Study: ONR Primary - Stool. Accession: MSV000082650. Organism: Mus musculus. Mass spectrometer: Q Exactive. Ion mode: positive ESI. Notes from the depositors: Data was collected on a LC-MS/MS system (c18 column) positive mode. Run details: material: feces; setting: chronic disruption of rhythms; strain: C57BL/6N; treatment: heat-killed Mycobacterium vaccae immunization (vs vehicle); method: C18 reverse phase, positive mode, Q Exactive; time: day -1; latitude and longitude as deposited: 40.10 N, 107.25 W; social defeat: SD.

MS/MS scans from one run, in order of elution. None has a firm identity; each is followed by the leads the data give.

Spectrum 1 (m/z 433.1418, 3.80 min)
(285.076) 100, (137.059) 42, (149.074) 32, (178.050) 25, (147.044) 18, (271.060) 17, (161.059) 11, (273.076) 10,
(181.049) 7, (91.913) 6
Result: Tentative formulas, best first: C21H25N2O6S+ (score 0.38, explains 91%).

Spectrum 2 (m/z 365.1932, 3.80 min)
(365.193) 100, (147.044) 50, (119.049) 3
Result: Unassigned.

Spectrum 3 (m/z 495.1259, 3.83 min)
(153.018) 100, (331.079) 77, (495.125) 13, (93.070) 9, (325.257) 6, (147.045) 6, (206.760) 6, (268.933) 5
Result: Tentative formulas, best first: C24H24NaO10+ (score 0.51, explains 77%); C19H28O13P+ (score 0.39, explains 84%). Top candidate: [M+Na]+ of C24H24O10. Assuming C24H24NaO10+: assigned ions: 331.079 C15H16NaO7+, 153.018 C7H5O4+.

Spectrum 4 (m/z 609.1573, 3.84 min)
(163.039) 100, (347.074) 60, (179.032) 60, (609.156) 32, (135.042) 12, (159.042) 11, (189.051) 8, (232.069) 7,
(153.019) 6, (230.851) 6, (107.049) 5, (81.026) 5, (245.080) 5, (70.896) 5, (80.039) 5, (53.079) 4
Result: Ion formula probably C29H30NaO13+.

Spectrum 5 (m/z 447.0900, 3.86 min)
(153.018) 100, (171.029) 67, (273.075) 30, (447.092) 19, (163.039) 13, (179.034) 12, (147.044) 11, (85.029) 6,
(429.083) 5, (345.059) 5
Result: Tentative formulas, best first: C19H20NaO11+ (score 0.71, explains 95%); C25H19O6S+ (score 0.27, explains 95%). Top candidate: [M+Na]+ of C19H20O11. Low-mass fragments fit 171.029 C7H7O5+, 85.029 C4H5O2+.

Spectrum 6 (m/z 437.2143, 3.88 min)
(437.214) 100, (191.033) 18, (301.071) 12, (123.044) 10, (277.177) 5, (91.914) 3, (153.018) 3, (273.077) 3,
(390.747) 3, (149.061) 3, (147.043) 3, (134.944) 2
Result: Ion formula probably C21H34NaO8+.

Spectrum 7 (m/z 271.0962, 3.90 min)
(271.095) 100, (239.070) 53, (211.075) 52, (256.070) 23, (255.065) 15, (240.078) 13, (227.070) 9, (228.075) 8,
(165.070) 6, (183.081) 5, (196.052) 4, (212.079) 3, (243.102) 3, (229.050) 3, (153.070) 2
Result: Likely formula C16H14O4 ([M+H]+, ion C16H15O4+).
Chance of each structure for C16H14O4 [M+H]+: COc1cc(O)c2c(ccc3cc(OC)c(O)cc32)c1 (in silico): 7% | 3,5-dimethoxy-2,7-phenanthrenediol, COc1cc2c(ccc3cc(O)cc(OC)c32)cc1O: 6% | COc1cc(O)c2c(ccc3cc(O)c(OC)cc32)c1 (in silico): 3% | none of these: 84%

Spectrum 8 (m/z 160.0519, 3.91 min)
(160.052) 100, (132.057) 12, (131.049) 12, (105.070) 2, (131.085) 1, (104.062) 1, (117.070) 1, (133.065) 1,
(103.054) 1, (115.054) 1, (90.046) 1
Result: Mass differences fit CO to 132.057. Low-mass fragments fit 103.054 C8H7+.

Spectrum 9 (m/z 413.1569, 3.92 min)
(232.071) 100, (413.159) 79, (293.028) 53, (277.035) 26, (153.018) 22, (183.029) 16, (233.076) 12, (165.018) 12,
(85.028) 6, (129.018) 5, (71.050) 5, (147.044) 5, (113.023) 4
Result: Ion formula probably C21H26NaO7+.
Chance of each structure for C21H26O7 [M+Na]+: COc1cc(C(O)C(C)Oc2c(OC)cc(C=CCO)cc2OC)ccc1O: 10% | none of these: 90%

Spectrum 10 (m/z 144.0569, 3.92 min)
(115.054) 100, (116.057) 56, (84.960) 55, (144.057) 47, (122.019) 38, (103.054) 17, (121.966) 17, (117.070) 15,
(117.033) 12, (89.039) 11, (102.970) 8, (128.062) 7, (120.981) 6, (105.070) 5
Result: Low-mass fragments fit 115.054 C9H7+, 103.054 C8H7+, 89.039 C7H5+.

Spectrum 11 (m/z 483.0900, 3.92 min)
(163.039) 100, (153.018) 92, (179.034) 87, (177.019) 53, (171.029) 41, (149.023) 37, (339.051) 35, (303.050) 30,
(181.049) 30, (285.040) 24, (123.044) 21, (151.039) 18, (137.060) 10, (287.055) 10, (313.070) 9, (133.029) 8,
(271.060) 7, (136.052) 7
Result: Tentative formulas, best first: C24H19O11+ (score 0.32, explains 100%). Low-mass fragments fit 171.029 C7H7O5+, 149.023 C8H5O3+, 137.060 C8H9O2+, 123.044 C7H7O2+.

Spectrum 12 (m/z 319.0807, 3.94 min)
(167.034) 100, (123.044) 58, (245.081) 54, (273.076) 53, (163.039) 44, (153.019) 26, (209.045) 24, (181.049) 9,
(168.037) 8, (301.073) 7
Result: Fragment formulas: 245.081 C14H13O4+, 167.034 C8H7O4+, 123.044 C7H7O2+. [M+H]+ of C16H14O7; best candidate, uncertain: COc1cc(O)c2c(c1)OC(c1ccc(O)c(O)c1)C(O)C2=O. Class: Flavonoids.
Chance of each structure for C16H14O7 [M+H]+: COc1cc(O)c2c(c1)OC(c1ccc(O)c(O)c1)C(O)C2=O: 57% | Cc1c(O)cc2c(c1O)C(=O)C(O)C(c1ccc(O)c(O)c1)O2: 11% | Cc1c(O)cc(O)c2c1OC(c1ccc(O)c(O)c1)C(O)C2=O: 5% | none of these: 27%

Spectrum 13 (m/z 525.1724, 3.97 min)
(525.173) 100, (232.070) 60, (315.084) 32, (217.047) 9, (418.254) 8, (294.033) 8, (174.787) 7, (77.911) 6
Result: Ion formula probably C26H30NaO10+.

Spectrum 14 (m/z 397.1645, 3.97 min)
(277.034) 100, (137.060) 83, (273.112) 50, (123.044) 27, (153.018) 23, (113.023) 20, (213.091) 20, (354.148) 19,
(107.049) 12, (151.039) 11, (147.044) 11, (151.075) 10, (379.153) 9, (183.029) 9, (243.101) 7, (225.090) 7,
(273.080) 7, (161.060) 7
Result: Main product ions: 273.112 C16H17O4+, 137.060 C8H9O2+, 123.044 C7H7O2+. Ion formula probably C23H25O6+.

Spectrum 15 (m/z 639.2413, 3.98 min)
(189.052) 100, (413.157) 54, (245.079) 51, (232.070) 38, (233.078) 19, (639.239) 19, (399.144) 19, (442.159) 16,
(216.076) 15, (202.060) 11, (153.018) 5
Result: Tentative formulas, best first: C32H40NaO12+ (score 0.41, explains 85%).
